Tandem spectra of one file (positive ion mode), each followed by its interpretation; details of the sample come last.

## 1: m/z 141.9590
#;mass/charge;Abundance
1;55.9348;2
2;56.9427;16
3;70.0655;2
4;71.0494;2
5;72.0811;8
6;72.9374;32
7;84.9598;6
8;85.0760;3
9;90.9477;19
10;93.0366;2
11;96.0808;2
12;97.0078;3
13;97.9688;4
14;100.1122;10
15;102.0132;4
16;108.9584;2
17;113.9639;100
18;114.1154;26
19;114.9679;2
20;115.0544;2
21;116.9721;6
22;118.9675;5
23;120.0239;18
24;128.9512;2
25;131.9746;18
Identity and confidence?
Reads as inorganic or metal-containing ion. Estimated probability 0.80. RT = 59 s

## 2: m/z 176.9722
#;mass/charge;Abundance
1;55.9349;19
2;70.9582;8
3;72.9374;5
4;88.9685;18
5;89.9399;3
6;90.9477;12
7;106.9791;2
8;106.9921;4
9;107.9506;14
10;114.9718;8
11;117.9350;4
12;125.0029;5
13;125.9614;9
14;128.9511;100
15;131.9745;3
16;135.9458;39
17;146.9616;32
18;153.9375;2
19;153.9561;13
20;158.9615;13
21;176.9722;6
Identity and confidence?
Reads as inorganic or metal-containing ion. Estimated probability 0.80. RT = 65 s

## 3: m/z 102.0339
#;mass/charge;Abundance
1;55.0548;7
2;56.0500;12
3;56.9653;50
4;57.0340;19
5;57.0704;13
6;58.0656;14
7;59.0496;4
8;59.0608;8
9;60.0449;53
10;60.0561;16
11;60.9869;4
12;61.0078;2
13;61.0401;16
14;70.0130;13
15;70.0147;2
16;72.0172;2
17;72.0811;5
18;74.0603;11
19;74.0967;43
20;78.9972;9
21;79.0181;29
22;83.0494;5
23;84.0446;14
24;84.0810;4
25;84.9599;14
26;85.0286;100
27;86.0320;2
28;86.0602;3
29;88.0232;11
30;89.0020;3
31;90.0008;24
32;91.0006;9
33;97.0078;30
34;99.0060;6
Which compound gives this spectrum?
Formula: undetermined. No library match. RT = 65 s

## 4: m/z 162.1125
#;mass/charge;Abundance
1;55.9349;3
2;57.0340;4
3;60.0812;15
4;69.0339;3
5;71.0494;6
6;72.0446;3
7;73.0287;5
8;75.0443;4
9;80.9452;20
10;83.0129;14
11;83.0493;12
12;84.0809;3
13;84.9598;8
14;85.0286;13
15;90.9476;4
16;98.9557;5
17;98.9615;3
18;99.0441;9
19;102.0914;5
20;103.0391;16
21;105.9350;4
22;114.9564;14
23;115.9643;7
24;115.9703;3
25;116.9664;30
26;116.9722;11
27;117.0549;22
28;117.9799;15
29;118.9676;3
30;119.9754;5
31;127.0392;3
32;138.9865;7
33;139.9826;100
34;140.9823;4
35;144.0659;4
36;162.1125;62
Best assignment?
Ion formula C7H16NO3+; adduct and structure open. Much of the strong signal is not assigned to this ion. RT = 65 s

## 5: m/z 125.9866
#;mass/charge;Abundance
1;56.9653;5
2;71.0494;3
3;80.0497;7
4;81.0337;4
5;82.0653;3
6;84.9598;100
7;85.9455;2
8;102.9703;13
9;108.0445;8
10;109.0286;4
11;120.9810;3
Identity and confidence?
Likely calcium adduct ion: CaC3H4NO2+. Estimated probability 0.65. RT = 66 s

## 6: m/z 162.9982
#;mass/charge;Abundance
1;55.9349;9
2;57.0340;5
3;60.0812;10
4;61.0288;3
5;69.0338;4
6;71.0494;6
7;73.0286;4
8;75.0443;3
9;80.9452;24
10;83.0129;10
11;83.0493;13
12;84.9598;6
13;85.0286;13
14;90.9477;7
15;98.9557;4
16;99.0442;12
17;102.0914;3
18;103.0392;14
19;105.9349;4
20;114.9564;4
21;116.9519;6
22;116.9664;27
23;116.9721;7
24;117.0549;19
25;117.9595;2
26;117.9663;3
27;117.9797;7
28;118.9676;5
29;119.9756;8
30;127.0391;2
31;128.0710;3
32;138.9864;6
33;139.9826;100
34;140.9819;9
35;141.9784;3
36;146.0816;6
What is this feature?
Reads as inorganic or metal-containing ion. This scan alone may not settle the call. Estimated probability 0.78. RT = 67 s

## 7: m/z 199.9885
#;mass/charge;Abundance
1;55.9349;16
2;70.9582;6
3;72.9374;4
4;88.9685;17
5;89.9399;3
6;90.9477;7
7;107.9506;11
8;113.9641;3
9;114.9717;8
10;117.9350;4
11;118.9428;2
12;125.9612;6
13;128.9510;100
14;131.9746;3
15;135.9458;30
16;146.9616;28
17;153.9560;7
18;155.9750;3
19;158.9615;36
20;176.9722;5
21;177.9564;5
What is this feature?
Reads as inorganic or metal-containing ion. Estimated probability 0.80. RT = 67 s

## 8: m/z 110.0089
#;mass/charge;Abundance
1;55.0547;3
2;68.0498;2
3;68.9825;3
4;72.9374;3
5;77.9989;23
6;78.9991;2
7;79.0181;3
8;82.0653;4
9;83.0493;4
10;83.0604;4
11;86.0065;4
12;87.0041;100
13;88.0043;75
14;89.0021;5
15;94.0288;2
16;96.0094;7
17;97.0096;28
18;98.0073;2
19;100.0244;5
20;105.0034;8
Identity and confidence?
Likely magnesium adduct ion: MgC3H4NO2+. This scan alone may not settle the call. Estimated probability 0.92. RT = 68 s

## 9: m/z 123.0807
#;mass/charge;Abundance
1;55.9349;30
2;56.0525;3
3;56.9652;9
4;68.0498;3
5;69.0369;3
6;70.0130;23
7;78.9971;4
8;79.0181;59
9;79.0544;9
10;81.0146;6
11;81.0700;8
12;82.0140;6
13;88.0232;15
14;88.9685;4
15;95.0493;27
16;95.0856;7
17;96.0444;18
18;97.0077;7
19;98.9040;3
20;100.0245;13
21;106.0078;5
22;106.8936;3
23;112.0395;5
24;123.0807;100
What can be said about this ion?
Ion C8H11O+, likely [M+H]+ of C8H10O; structure open. RT = 70 s

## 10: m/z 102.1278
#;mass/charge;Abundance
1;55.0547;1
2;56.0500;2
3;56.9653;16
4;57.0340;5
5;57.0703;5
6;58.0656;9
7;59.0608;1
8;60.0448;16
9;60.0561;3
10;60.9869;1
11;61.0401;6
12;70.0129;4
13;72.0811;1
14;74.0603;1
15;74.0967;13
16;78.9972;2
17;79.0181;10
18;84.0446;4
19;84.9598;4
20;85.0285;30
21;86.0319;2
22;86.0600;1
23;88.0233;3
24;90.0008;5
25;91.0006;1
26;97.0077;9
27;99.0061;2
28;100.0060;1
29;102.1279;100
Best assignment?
Ion C6H16N+, likely [M+H]+ of C6H15N; structure open. RT = 71 s

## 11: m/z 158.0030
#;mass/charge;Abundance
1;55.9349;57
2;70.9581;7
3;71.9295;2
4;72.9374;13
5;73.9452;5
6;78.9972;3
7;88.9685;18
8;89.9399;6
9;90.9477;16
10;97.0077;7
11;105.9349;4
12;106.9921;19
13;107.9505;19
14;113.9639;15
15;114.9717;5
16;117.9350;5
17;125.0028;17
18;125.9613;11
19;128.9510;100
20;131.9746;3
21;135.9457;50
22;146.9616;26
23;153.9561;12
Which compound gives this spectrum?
Reads as inorganic or metal-containing ion. Estimated probability 0.80. RT = 73 s

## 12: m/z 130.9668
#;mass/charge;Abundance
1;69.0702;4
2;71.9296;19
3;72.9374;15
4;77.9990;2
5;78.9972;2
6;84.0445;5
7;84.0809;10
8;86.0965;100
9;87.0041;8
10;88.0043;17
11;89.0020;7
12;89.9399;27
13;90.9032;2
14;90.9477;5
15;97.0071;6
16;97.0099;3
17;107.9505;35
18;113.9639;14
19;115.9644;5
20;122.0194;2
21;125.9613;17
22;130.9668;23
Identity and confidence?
Likely iron adduct ion: FeC2H5NO2+. Estimated probability 0.97. RT = 75 s

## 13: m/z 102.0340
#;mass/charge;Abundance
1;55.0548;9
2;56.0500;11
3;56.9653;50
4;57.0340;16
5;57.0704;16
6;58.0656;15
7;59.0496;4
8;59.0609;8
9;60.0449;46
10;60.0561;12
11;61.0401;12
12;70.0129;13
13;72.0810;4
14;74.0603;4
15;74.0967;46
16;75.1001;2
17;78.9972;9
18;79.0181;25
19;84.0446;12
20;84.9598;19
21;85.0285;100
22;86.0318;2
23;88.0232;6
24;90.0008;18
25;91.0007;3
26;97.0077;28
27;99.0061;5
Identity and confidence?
Formula: undetermined. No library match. RT = 76 s

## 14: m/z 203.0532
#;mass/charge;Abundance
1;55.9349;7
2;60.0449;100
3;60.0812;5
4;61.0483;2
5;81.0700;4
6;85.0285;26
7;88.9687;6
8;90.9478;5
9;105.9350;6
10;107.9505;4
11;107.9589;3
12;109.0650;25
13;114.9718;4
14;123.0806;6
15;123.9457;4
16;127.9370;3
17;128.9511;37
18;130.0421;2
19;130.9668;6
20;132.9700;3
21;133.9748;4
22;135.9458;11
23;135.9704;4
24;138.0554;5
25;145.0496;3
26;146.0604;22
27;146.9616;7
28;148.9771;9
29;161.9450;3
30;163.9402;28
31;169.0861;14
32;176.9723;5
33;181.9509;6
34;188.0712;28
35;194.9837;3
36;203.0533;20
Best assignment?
Ion formula probably C6H12NaO6+. This ion alone may not settle the call. Much of the strong signal is not assigned to this ion. RT = 77 s

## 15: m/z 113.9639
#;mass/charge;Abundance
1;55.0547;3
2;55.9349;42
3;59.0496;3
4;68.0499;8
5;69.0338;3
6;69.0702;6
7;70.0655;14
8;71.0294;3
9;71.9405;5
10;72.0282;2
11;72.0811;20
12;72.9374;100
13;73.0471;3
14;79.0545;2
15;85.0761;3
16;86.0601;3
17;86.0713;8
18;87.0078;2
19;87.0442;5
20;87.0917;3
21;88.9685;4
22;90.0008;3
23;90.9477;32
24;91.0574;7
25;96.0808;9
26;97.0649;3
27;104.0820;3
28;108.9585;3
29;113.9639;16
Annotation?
Likely iron adduct ion: FeC2H4NO+. Estimated probability 0.97. RT = 77 s

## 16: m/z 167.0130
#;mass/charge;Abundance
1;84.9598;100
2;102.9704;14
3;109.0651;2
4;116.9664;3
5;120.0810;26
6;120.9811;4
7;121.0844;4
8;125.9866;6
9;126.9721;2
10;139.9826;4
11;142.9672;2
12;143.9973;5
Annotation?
Likely calcium adduct ion: CaC5H7N2O2+. Estimated probability 0.86. RT = 77 s

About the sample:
Species: Homo sapiens
MS platform: Q Exactive
Study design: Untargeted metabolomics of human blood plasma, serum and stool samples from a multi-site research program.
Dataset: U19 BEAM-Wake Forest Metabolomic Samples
